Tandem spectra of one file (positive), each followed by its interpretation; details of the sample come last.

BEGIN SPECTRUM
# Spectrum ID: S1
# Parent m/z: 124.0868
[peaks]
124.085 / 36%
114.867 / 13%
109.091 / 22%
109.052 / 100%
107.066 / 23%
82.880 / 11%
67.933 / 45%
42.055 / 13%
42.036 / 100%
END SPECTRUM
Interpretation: Ion formula probably C6H10N3+. This scan alone may not settle the call. Much of the strong signal is not assigned to this ion. RT 8.9 min.

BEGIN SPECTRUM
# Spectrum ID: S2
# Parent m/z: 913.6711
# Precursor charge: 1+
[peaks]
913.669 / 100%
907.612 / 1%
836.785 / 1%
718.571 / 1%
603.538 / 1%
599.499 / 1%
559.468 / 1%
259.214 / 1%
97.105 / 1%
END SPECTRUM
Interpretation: Composition C57H94KO6+; not identified further. Another ion of the same compound would help confirm this. RT 9.1 min.

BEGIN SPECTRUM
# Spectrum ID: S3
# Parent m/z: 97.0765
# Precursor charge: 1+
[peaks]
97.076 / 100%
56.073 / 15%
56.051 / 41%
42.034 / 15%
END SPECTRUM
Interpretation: Composition C5H9N2+; not identified further. This scan alone may not settle the call. RT 9.0 min.

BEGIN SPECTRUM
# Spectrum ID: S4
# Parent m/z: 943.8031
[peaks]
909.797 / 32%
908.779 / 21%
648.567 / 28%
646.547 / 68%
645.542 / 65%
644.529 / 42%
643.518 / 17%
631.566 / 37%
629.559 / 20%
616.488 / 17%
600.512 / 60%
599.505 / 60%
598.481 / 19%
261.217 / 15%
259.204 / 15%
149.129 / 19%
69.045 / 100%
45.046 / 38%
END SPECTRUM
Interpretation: By mass alone: 69.045 C3H5N2+. RT 9.2 min.

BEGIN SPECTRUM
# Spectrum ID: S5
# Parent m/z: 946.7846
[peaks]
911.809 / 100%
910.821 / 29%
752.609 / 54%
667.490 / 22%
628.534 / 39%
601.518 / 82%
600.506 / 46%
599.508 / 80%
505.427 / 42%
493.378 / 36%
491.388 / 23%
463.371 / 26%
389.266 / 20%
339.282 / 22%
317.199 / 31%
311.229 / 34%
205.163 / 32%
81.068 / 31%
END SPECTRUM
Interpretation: Ion formula probably C61H104NO6+. RT 9.4 min.

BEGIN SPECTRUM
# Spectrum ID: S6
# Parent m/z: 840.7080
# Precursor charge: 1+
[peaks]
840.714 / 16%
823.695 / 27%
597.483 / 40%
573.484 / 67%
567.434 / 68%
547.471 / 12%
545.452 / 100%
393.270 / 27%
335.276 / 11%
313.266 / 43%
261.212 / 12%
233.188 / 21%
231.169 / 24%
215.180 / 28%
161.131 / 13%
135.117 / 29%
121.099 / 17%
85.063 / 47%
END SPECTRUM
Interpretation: Composition C53H94NO6+; not identified further. RT 9.1 min.

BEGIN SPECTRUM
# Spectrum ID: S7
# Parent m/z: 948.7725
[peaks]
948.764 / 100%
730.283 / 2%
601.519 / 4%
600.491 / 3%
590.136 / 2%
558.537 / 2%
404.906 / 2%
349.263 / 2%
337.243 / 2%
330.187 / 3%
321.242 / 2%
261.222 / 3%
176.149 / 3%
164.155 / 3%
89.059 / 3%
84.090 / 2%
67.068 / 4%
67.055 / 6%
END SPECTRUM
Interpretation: By mass alone: 89.059 C4H9O2+, 67.055 C5H7+. Commonly read as 89.059 (polyethylene glycol unit), though other structures fit. RT 9.3 min.

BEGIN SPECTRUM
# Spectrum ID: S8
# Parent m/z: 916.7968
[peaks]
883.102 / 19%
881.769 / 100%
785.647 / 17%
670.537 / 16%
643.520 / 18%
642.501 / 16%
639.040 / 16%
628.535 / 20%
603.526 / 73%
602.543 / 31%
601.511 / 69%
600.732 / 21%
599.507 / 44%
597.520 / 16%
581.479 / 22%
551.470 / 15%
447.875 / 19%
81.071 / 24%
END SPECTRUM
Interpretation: Ion formula probably C57H106NO7+. This scan alone may not settle the call. RT 8.9 min.

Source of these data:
Organism: Arabidopsis thaliana
This injection: genotype: transgenic line 133 (introduced gene); method: Q-TOF positive MS/MS
Study: Metabolomics Workbench ST000320 - GNPS - Single treatment gene impact on Arabidopsis metabolites
Accession: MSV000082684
